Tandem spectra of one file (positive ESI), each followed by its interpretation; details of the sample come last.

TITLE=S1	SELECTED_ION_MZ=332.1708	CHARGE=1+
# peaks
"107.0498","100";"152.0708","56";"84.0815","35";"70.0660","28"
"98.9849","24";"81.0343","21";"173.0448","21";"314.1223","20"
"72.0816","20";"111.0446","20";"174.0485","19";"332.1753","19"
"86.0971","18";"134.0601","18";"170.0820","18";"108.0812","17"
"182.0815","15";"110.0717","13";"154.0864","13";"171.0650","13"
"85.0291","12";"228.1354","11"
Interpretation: Best ion formula, uncertain: C15H26NO7+. Confidence 0.56. tR 98 s.
Fragment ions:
  m/z 70.0660 C4H8N+
  m/z 72.0816 C4H10N+
  m/z 81.0343 C5H5O+
  m/z 84.0815 C5H10N+
  m/z 85.0291 C4H5O2+
  m/z 86.0971 C5H12N+
  m/z 107.0498 C7H7O+
  m/z 108.0812 C7H10N+
  m/z 111.0446 C6H7O2+
  m/z 134.0601 C8H8NO+
  m/z 152.0708 C8H10NO2+
  m/z 154.0864 C8H12NO2+
  m/z 170.0820 C8H12NO3+
  m/z 173.0448 C7H9O5+
  m/z 182.0815 C9H12NO3+
  m/z 332.1753 precursor

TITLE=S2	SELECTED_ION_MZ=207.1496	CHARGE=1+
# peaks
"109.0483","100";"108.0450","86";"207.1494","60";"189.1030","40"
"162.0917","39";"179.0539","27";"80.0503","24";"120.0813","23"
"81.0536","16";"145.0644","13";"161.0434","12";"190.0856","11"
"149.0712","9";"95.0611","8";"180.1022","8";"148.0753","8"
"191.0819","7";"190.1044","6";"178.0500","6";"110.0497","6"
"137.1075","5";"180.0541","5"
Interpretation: C12H19N2O+; most likely C12H18N2O as [M+H]+. No structure assigned. tR 97 s.

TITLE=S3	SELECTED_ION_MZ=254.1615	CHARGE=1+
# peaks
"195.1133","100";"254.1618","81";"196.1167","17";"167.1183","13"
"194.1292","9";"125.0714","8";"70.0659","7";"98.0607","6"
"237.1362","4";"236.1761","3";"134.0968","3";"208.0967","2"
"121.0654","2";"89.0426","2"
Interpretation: Tentatively Verpacamide A, NC(N)=NCCCC1NC(=O)C2CCCN2C1=O or a related isomer (C11H19N5O2, [M+H]+). Likely class: Carboxylic acids and derivatives. Confidence 0.58. tR 96 s.
Fragment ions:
  m/z 70.0659 C4H8N+
  m/z 98.0607 C5H8NO+
  m/z 125.0714 C6H9N2O+
  m/z 167.1183 C9H15N2O+ (C2H5N3O lost)
  m/z 194.1292 C10H16N3O+ (CH4N2O lost)
  m/z 195.1133 C10H15N2O2+ (CH5N3 lost)
  m/z 254.1618 precursor
Ranked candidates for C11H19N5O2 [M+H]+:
  Verpacamide A, NC(N)=NCCCC1NC(=O)C2CCCN2C1=O, p=58%
  not listed, p=42%

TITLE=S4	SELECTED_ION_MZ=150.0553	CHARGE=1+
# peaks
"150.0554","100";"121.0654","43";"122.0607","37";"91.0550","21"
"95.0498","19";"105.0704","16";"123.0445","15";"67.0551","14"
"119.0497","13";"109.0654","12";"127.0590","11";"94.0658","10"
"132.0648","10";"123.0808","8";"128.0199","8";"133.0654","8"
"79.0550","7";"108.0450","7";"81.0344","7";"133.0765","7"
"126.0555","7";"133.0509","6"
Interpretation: Best ion formula, uncertain: C8H8NO2+. tR 91 s.

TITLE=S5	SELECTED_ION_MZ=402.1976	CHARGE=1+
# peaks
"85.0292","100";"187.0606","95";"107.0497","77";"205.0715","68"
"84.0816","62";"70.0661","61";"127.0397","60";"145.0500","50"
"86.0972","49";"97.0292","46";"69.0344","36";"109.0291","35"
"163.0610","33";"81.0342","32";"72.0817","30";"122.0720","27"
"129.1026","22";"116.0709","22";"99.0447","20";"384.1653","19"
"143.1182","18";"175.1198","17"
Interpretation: Small ions: 163.0610 C6H11O5+, 145.0500 C6H9O4+, 143.1182 C7H15N2O+, 129.1026 C6H13N2O+, 127.0397 C6H7O3+, 122.0720 C6H8N3+, 116.0709 C5H10NO2+, 109.0291 C6H5O2+, 107.0497 C7H7O+, 99.0447 C5H7O2+, 97.0292 C5H5O2+, 86.0972 C5H12N+, 85.0292 C4H5O2+, 84.0816 C5H10N+, 81.0342 C5H5O+. Commonly read as 163.0610 (hexose oxonium), 86.0972 (leucine or isoleucine immonium), 84.0816 (lysine or pipecolate immonium), though other structures fit. tR 98 s.

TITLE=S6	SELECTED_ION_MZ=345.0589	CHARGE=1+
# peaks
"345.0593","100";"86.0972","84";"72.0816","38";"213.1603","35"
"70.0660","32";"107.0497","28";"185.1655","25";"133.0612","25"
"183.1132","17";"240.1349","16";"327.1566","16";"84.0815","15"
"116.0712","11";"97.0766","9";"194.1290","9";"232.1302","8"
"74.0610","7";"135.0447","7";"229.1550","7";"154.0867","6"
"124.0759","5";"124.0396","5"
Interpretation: Small ions: 154.0867 C8H12NO2+, 124.0759 C7H10NO+, 124.0396 C6H6NO2+, 116.0712 C5H10NO2+, 107.0497 C7H7O+, 97.0766 C5H9N2+, 86.0972 C5H12N+, 84.0815 C5H10N+, 72.0816 C4H10N+, 70.0660 C4H8N+. Commonly read as 86.0972 (leucine or isoleucine immonium), 84.0815 (lysine or pipecolate immonium), 70.0660 (proline immonium), though other structures fit. tR 94 s.

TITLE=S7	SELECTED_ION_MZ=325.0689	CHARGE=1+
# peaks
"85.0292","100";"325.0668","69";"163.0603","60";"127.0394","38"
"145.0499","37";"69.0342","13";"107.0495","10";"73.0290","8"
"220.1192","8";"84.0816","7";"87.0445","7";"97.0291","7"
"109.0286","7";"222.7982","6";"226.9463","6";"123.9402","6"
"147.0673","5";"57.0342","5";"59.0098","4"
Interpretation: Small ions: 147.0673 C7H7N4+, 127.0394 C6H7O3+, 109.0286 C6H5O2+, 107.0495 C7H7O+, 97.0291 C5H5O2+, 87.0445 C4H7O2+, 85.0292 C4H5O2+, 84.0816 C5H10N+, 73.0290 C3H5O2+, 69.0342 C4H5O+, 57.0342 C3H5O+. tR 93 s.

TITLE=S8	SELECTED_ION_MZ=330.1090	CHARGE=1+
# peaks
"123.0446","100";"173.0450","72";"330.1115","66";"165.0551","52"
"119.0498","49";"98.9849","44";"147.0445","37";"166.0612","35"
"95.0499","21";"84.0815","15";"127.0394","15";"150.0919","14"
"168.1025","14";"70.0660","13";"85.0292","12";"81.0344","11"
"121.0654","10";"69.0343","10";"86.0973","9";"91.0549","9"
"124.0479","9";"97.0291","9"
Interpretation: Tentative formulas, best first: C16H16N3O5+ 0.68. If right, neutral C16H15N3O5, [M+H]+. Under C16H16N3O5+: fragments: 173.0450 C7H9O5+, 166.0612 C7H8N3O2+, 165.0551 C9H9O3+, 150.0919 C9H12NO+, 147.0445 C9H7O2+, 127.0394 C6H7O3+, 123.0446 C7H7O2+, 121.0654 C8H9O+, 119.0498 C8H7O+, 97.0291 C5H5O2+, 95.0499 C6H7O+, 91.0549 C7H7+, 85.0292 C4H5O2+, 84.0815 C5H10N+, 81.0344 C5H5O+, 70.0660 C4H8N+, 69.0343 C4H5O+. tR 94 s.

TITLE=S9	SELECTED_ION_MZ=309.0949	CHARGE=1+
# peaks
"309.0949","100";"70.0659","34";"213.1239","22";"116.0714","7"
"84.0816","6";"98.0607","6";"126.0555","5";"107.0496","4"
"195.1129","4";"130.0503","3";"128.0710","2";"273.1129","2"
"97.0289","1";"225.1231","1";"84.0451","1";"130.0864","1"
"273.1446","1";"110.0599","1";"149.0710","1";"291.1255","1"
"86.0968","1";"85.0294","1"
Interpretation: Small ions: 130.0503 C5H8NO3+, 128.0710 C6H10NO2+, 126.0555 C6H8NO2+, 116.0714 C5H10NO2+, 107.0496 C7H7O+, 98.0607 C5H8NO+, 84.0816 C5H10N+, 70.0659 C4H8N+. Commonly read as 84.0816 (lysine or pipecolate immonium), 70.0659 (proline immonium), though other structures fit. tR 93 s.

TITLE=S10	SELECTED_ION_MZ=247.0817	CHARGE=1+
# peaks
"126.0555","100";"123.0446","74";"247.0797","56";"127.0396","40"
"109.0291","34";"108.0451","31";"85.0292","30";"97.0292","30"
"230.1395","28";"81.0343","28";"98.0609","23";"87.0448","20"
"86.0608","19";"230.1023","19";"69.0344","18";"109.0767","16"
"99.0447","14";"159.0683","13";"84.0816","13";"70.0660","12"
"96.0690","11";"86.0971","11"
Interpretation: Mass differences fit C6H10O5 to 85.0292. Small ions: 127.0396 C6H7O3+, 126.0555 C6H8NO2+, 123.0446 C7H7O2+, 109.0767 C6H9N2+, 109.0291 C6H5O2+, 108.0451 C6H6NO+, 99.0447 C5H7O2+, 98.0609 C5H8NO+, 97.0292 C5H5O2+, 87.0448 C4H7O2+, 86.0608 C4H8NO+, 85.0292 C4H5O2+, 84.0816 C5H10N+, 81.0343 C5H5O+. tR 97 s.

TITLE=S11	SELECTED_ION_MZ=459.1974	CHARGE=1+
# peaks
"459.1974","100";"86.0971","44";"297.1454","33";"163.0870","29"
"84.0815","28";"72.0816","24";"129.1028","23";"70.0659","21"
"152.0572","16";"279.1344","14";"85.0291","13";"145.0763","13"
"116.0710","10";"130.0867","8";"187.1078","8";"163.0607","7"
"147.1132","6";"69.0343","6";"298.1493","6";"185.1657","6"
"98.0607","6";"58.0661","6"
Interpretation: Mass differences fit C6H10O5 to 297.1454, C6H12O6 to 279.1344. Small ions: 163.0870 C9H11N2O+, 163.0607 C6H11O5+, 147.1132 C6H15N2O2+, 145.0763 C9H9N2+, 130.0867 C6H12NO2+, 129.1028 C6H13N2O+, 116.0710 C5H10NO2+, 98.0607 C5H8NO+, 86.0971 C5H12N+, 85.0291 C4H5O2+, 84.0815 C5H10N+, 72.0816 C4H10N+, 70.0659 C4H8N+, 69.0343 C4H5O+. Commonly read as 163.0607 (hexose oxonium), 86.0971 (leucine or isoleucine immonium), 84.0815 (lysine or pipecolate immonium), though other structures fit. Tentative formulas, best first: C19H28N6NaO6+ 0.13. tR 96 s.

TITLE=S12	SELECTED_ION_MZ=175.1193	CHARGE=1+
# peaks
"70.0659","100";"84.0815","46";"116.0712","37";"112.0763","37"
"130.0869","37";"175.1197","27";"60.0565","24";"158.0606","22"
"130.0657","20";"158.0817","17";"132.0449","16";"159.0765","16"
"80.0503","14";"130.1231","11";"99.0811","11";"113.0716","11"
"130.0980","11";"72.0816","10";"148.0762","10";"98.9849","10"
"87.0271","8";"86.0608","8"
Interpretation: Tentatively Arginine, NC(N)=NCCCC(N)C(=O)O (C6H14N4O2, [M+H]+). Confidence 0.57. tR 94 s.
Fragment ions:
  m/z 70.0659 C4H8N+
  m/z 72.0816 C4H10N+
  m/z 80.0503 C5H6N+ (CH9N3O2 lost)
  m/z 84.0815 C5H10N+ (CH5N3O2 lost)
  m/z 86.0608 C4H8NO+ (C2H7N3O lost)
  m/z 113.0716 C5H9N2O+ (CH6N2O lost)
  m/z 116.0712 C5H10NO2+ (CH5N3 lost)
  m/z 130.0980 C5H12N3O+ (CH3NO lost)
  m/z 175.1197 precursor
Ranked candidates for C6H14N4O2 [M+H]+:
  Arginine, NC(N)=NCCCC(N)C(=O)O, p=57%
  not listed, p=43%

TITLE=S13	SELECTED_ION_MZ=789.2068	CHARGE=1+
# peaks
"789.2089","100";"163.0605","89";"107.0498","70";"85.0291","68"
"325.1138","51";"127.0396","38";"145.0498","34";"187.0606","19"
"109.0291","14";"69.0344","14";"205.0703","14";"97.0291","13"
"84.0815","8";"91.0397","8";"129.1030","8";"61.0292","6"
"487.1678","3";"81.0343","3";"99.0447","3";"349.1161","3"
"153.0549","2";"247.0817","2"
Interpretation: Best ion formula, uncertain: C28H46KO23+. This ion alone may not settle the call. Confidence 0.65. tR 95 s.
Fragment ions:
  m/z 61.0292 C2H5O2+
  m/z 69.0344 C4H5O+
  m/z 85.0291 C4H5O2+
  m/z 91.0397 C3H7O3+
  m/z 97.0291 C5H5O2+
  m/z 107.0498 C7H7O+
  m/z 109.0291 C6H5O2+
  m/z 127.0396 C6H7O3+
  m/z 145.0498 C6H9O4+
  m/z 163.0605 C6H11O5+
  m/z 187.0606 C8H11O5+
  m/z 325.1138 C12H21O10+
  m/z 789.2089 precursor

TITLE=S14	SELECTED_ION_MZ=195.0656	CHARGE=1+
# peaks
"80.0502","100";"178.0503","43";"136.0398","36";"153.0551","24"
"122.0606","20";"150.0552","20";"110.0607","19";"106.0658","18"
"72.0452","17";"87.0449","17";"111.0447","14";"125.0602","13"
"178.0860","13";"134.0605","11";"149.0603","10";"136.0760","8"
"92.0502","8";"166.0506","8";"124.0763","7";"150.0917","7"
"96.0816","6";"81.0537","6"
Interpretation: C10H11O4+; most likely C10H10O4 as [M+H]+. No structure assigned. Some main peaks are unassigned, so the spectrum may be mixed. tR 96 s.

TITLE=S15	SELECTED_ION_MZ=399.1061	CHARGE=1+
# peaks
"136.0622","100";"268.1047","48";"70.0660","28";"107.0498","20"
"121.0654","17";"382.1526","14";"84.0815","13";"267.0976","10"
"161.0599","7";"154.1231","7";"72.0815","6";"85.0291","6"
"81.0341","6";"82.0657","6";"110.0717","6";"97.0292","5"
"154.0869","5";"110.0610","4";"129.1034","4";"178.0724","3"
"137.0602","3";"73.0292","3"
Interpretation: Small ions: 154.1231 C9H16NO+, 136.0622 C5H6N5+, 121.0654 C8H9O+, 110.0717 C5H8N3+, 107.0498 C7H7O+, 97.0292 C5H5O2+, 85.0291 C4H5O2+, 84.0815 C5H10N+, 82.0657 C5H8N+, 81.0341 C5H5O+, 72.0815 C4H10N+. Commonly read as 136.0622 (protonated adenine), though other structures fit. tR 93 s.

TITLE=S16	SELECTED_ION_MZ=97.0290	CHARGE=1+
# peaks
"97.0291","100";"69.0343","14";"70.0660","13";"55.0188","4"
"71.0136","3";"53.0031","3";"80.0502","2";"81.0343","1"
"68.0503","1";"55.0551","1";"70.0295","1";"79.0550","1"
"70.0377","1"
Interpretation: Mass differences fit CO to 69.0343, C2H2O to 55.0188. Small ions: 81.0343 C5H5O+. tR 93 s.

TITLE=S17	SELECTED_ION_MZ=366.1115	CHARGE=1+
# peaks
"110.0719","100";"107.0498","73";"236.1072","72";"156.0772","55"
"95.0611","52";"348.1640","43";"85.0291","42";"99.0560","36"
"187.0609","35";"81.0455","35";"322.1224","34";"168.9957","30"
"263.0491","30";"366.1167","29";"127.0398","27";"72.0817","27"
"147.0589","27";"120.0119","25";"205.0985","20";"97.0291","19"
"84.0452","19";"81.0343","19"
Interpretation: Mass differences fit CO2 to 322.1224. Small ions: 156.0772 C6H10N3O2+, 127.0398 C6H7O3+, 110.0719 C5H8N3+, 107.0498 C7H7O+, 99.0560 C4H7N2O+, 97.0291 C5H5O2+, 95.0611 C5H7N2+, 85.0291 C4H5O2+, 84.0452 C4H6NO+, 81.0455 C4H5N2+, 81.0343 C5H5O+. Commonly read as 110.0719 (histidine immonium), 84.0452 (glutamate or glutamine fragment), though other structures fit. tR 92 s.

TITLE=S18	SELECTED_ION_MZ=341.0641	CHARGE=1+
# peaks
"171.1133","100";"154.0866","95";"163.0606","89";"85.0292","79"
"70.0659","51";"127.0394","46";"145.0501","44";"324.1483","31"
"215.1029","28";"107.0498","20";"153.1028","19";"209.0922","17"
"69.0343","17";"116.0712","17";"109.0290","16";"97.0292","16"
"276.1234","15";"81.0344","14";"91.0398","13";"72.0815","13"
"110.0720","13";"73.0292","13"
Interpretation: Small ions: 171.1133 C8H15N2O2+, 154.0866 C8H12NO2+, 153.1028 C8H13N2O+, 145.0501 C6H9O4+, 127.0394 C6H7O3+, 116.0712 C5H10NO2+, 110.0720 C5H8N3+, 109.0290 C6H5O2+, 107.0498 C7H7O+, 97.0292 C5H5O2+, 91.0398 C3H7O3+, 85.0292 C4H5O2+, 81.0344 C5H5O+, 73.0292 C3H5O2+, 72.0815 C4H10N+, 70.0659 C4H8N+, 69.0343 C4H5O+. Commonly read as 70.0659 (proline immonium), though other structures fit. tR 98 s.

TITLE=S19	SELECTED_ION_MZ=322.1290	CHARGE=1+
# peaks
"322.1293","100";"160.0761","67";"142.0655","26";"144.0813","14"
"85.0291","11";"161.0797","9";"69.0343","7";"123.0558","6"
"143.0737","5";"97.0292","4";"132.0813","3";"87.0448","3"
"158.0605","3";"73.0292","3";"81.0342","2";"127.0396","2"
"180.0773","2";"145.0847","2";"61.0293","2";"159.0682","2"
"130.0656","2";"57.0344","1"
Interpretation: C16H20NO6+; most likely C16H19NO6 as [M+H]+. No structure assigned. Confidence 0.87. tR 96 s.
Fragment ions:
  m/z 69.0343 C4H5O+
  m/z 85.0291 C4H5O2+
  m/z 87.0448 C4H7O2+
  m/z 97.0292 C5H5O2+
  m/z 132.0813 C9H10N+
  m/z 142.0655 C10H8N+
  m/z 144.0813 C10H10N+
  m/z 158.0605 C10H8NO+
  m/z 160.0761 C10H10NO+
  m/z 322.1293 precursor

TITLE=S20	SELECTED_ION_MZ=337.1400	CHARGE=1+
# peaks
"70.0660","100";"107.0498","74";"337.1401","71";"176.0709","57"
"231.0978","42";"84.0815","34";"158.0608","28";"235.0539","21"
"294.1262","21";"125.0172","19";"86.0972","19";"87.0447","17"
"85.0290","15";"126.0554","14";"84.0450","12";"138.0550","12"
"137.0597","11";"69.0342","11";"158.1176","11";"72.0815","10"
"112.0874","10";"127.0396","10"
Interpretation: Best ion formula, uncertain: C16H21N2O6+. A better scan would help confirm this. Confidence 0.77. tR 97 s.
Fragment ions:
  m/z 69.0342 C4H5O+
  m/z 70.0660 C4H8N+
  m/z 72.0815 C4H10N+
  m/z 84.0450 C4H6NO+
  m/z 84.0815 C5H10N+
  m/z 85.0290 C4H5O2+
  m/z 86.0972 C5H12N+
  m/z 87.0447 C4H7O2+
  m/z 107.0498 C7H7O+
  m/z 126.0554 C6H8NO2+
  m/z 127.0396 C6H7O3+
  m/z 137.0597 C8H9O2+
  m/z 138.0550 C7H8NO2+
  m/z 158.0608 C10H8NO+
  m/z 158.1176 C8H16NO2+
  m/z 176.0709 C10H10NO2+
  m/z 231.0978 C9H15N2O5+
  m/z 337.1401 precursor

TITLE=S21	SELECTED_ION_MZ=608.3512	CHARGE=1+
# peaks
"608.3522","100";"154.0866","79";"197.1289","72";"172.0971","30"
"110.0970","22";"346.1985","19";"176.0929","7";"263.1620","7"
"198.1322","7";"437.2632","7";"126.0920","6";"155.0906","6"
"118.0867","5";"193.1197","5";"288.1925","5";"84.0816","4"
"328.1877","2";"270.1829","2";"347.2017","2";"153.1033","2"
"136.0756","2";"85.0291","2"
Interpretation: Small ions: 154.0866 C8H12NO2+, 126.0920 C7H12NO+, 118.0867 C5H12NO2+, 110.0970 C7H12N+. tR 94 s.

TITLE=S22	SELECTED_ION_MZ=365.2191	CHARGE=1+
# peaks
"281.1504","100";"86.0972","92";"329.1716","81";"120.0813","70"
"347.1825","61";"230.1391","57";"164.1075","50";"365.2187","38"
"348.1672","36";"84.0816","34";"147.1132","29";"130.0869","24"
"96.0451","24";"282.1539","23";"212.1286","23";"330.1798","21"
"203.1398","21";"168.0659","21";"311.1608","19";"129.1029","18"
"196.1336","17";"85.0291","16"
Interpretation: C18H29N4O4+; most likely C18H28N4O4 as [M+H]+. No structure assigned. Confidence 0.71. tR 97 s.
Fragment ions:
  m/z 84.0816 C5H10N+
  m/z 85.0291 C4H5O2+
  m/z 86.0972 C5H12N+
  m/z 96.0451 C5H6NO+
  m/z 120.0813 C8H10N+
  m/z 129.1029 C6H13N2O+
  m/z 130.0869 C6H12NO2+
  m/z 147.1132 C6H15N2O2+
  m/z 164.1075 C10H14NO+
  m/z 168.0659 C8H10NO3+
  m/z 196.1336 C11H18NO2+
  m/z 203.1398 C9H19N2O3+
  m/z 212.1286 C11H18NO3+
  m/z 230.1391 C11H20NO4+
  m/z 281.1504 C14H21N2O4+ (C4H8N2 lost)
  m/z 365.2187 precursor

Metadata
Source: Cyrtopodium glutiniferum
MS platform: Q Exactive Plus
Study design: Extracts of the orchid Cyrtopodium glutiniferum from the Brazilian Atlantic Forest were profiled by LC-MS for bioprospecting of potentially therapeutic compounds. Runs come from two sample groups, each with three samples injected in triplicate.
Preparation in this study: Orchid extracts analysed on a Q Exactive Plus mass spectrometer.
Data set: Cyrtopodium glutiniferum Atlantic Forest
